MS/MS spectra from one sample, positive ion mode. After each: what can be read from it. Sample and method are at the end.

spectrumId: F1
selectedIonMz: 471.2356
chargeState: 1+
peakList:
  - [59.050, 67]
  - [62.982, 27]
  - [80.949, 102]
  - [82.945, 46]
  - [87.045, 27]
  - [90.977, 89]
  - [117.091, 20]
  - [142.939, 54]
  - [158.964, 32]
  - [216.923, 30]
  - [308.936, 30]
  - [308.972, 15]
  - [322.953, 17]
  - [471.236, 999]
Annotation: Low-mass fragments fit 117.091 C6H13O2+, 87.045 C4H7O2+. Formula: undetermined. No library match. Retention 4694 s.

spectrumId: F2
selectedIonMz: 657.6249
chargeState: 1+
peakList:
  - [59.050, 45, "C3H7O+"]
  - [80.949, 56]
  - [90.977, 148]
  - [101.060, 44, "C5H9O2+"]
  - [158.964, 52]
  - [200.953, 26]
  - [216.923, 54]
  - [226.952, 70]
  - [268.264, 999, "C17H34NO+"]
  - [269.267, 85]
  - [329.316, 282]
  - [385.178, 27]
  - [577.341, 32]
Annotation: Best ion formula, uncertain: C38H81N4O4+. Retention 4426 s.
Chance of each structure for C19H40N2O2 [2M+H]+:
N,N-dimethyl-3-(tetradecanoylamino)propan-1-amine oxide, CCCCCCCCCCCCCC(=O)NCCC[N+](C)(C)[O-], p=0.30
none of these, p=0.70

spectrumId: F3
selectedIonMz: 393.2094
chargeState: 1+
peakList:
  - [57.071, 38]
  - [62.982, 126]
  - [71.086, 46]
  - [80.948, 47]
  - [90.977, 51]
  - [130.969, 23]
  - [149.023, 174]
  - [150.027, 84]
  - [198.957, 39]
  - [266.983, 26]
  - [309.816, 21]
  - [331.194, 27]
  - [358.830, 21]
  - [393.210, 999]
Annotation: Low-mass fragments fit 149.023 C8H5O3+, 71.086 C5H11+. Formula: undetermined. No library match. Retention 4450 s.

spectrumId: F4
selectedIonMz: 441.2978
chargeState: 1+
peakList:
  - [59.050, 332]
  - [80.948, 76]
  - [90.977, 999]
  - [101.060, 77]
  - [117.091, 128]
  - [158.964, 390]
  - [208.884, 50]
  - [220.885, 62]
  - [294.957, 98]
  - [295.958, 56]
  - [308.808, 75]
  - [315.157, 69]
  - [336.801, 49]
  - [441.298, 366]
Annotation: Best ion formula, uncertain: C26H42NaO4+. This spectrum alone may not be enough to confirm it. Some main peaks are unassigned, so the spectrum may be mixed. Retention 4542 s.

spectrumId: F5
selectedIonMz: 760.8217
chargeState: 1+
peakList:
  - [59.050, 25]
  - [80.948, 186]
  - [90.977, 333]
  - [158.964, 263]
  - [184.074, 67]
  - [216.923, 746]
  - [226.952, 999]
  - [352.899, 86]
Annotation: Reads as salt cluster ion (C10H10O20ClNa12+). Retention 4582 s.

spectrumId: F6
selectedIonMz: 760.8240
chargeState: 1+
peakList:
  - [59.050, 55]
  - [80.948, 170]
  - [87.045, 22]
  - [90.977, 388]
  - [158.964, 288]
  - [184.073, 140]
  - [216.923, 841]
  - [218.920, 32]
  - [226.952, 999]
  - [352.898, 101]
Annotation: Reads as salt cluster ion (C10H10O20ClNa12+). Retention 4433 s.

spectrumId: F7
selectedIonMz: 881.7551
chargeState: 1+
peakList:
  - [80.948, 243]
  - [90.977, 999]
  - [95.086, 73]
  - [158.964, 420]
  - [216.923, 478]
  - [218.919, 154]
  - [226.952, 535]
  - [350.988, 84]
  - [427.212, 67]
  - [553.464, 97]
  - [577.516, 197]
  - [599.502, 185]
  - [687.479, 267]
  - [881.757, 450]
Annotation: Low-mass fragments fit 95.086 C7H11+. Formula: undetermined. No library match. Retention 4595 s.

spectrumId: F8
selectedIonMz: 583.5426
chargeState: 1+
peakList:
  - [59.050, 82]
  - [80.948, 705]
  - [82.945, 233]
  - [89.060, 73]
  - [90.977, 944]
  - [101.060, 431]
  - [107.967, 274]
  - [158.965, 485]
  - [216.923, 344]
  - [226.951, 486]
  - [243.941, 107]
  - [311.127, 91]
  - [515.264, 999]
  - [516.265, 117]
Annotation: Likely inorganic or metal-containing ion. Retention 4423 s.

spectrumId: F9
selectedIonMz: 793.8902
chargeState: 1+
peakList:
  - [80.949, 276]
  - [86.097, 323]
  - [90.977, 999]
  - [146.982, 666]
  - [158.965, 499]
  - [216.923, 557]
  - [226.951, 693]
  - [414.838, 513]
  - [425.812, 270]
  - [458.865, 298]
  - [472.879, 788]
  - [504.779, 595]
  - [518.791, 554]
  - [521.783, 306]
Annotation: Low-mass fragments fit 86.097 C5H12N+. Formula: undetermined. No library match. Retention 4471 s.

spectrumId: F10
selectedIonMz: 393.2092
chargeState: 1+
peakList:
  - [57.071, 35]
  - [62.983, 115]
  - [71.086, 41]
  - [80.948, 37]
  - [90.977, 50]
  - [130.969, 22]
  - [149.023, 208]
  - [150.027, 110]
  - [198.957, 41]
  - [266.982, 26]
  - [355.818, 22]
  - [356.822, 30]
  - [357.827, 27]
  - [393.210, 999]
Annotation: Low-mass fragments fit 149.023 C8H5O3+, 71.086 C5H11+. Formula: undetermined. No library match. Retention 4515 s.

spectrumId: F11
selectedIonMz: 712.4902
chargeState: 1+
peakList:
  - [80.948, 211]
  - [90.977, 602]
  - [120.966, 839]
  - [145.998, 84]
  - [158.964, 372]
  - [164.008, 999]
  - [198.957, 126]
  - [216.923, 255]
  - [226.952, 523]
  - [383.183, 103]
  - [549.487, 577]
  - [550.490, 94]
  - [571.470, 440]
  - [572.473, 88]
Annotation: Ion C37H72NNaO8P+, likely [M+Na]+ of C37H72NO8P; structure open. Some main peaks are unassigned, so the spectrum may be mixed. Retention 4509 s.

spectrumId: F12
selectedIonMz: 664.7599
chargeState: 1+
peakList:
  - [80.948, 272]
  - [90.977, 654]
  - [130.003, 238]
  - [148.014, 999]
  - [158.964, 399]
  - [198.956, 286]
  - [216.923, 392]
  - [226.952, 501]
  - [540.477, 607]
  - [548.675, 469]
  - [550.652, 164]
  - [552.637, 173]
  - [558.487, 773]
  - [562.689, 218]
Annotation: Likely inorganic or metal-containing ion. Retention 4562 s.

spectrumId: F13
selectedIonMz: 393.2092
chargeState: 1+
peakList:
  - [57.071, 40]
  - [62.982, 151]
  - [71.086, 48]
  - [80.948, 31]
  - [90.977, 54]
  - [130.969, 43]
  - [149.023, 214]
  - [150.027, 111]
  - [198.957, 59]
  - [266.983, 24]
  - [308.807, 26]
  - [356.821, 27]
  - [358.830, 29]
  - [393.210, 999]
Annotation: Low-mass fragments fit 149.023 C8H5O3+, 71.086 C5H11+. Formula: undetermined. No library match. Retention 4762 s.

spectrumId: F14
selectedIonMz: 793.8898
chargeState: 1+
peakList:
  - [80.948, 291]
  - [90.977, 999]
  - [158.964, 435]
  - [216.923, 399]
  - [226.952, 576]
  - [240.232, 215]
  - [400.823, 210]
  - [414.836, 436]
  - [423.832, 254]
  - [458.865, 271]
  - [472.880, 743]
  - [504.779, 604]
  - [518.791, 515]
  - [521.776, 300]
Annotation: Formula: undetermined. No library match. Retention 4768 s.

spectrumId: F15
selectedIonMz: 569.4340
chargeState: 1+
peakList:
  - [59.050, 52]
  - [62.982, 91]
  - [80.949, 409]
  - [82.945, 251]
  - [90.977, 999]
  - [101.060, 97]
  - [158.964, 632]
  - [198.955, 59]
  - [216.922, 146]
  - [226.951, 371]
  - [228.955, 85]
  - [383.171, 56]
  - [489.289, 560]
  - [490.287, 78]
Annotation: Low-mass fragments fit 101.060 C5H9O2+, 59.050 C3H7O+. Formula: undetermined. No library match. Retention 4563 s.

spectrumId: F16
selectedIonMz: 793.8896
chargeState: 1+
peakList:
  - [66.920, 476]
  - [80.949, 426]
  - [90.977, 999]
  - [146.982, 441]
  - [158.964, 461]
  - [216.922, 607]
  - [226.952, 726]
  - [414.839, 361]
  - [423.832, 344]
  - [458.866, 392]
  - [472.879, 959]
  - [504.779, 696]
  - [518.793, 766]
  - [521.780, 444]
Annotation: Formula: undetermined. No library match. Retention 4545 s.

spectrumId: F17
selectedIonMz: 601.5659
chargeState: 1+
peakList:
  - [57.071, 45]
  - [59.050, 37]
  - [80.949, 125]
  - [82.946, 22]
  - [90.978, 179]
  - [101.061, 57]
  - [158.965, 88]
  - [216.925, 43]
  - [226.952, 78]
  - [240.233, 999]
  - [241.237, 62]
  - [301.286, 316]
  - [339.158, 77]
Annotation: Candidate ion formulas, none certain: C39H73N2O2+, score 0.17. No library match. Retention 4409 s.

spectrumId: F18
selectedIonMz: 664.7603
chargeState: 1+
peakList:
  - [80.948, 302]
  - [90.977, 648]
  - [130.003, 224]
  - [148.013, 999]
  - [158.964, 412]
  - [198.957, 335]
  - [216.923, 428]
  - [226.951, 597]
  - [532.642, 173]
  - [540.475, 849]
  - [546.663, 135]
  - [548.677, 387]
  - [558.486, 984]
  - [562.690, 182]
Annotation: Likely inorganic or metal-containing ion. Retention 4506 s.

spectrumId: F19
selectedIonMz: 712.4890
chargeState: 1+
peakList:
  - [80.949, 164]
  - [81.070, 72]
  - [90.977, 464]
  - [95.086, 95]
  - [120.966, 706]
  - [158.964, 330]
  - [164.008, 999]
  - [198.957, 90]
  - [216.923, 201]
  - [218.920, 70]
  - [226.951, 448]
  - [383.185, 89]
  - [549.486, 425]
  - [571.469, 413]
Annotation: Ion C37H72NNaO8P+, likely [M+Na]+ of C37H72NO8P; structure open. Some main peaks are unassigned, so the spectrum may be mixed. Retention 4467 s.

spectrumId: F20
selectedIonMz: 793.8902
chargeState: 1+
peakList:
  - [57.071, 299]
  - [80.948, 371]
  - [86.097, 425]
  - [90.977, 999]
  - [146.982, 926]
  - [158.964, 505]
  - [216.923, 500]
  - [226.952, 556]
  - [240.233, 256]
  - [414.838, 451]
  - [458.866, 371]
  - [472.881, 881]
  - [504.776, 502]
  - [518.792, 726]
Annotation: Low-mass fragments fit 86.097 C5H12N+. Formula: undetermined. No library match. Retention 4417 s.

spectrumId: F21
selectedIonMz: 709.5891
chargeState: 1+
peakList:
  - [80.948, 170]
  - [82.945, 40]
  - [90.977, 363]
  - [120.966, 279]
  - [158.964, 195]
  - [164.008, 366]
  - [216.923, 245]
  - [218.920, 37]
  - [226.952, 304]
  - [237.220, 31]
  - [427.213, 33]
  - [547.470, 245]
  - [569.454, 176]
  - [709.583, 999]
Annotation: Formula: undetermined. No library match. Retention 4449 s.

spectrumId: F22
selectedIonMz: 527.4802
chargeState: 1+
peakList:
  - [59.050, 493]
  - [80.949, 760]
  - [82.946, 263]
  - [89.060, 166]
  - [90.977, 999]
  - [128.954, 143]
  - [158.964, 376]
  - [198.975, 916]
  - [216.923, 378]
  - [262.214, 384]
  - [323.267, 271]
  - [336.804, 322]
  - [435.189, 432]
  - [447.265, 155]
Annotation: Low-mass fragments fit 89.060 C4H9O2+. Formula: undetermined. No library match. Retention 4679 s.

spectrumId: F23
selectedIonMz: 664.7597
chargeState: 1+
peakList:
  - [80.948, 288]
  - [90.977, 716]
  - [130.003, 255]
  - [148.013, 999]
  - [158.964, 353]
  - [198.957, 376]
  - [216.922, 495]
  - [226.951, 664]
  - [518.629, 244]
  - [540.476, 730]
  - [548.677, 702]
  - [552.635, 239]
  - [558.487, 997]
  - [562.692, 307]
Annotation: Likely inorganic or metal-containing ion. Retention 4772 s.

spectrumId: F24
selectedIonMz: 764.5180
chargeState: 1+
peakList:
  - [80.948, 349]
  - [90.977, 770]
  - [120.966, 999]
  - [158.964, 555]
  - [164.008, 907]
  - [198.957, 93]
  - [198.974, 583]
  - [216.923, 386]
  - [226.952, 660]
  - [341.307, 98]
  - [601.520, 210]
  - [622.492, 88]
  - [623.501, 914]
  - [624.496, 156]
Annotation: The ion is C41H76NNaO8P+. Some main peaks are unassigned, so the spectrum may be mixed. Retention 4732 s.

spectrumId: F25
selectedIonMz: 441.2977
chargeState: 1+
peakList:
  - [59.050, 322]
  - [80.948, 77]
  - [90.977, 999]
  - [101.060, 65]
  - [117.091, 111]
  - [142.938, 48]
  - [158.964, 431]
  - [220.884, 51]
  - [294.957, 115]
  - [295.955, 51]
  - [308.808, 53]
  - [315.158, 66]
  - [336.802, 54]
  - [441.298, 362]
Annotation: Best ion formula, uncertain: C26H42NaO4+. This spectrum alone may not be enough to confirm it. Some main peaks are unassigned, so the spectrum may be mixed. Retention 4460 s.

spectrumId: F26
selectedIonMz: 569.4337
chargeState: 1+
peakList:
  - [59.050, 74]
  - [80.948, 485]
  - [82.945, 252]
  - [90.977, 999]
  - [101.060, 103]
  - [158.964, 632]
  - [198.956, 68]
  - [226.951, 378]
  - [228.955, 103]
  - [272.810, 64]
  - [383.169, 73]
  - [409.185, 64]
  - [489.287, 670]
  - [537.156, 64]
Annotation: Low-mass fragments fit 101.060 C5H9O2+, 59.050 C3H7O+. Formula: undetermined. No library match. Retention 4463 s.

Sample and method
Organism or sample type: Bathymodiolus gladius
Instrument: Q Exactive
Study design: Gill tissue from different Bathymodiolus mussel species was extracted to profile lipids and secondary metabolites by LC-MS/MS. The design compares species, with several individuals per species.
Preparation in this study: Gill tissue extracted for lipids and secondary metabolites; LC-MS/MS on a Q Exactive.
Sample: material: gill tissue
Data set: Bathymodiolus comp
Tags: metabolomics
MassIVE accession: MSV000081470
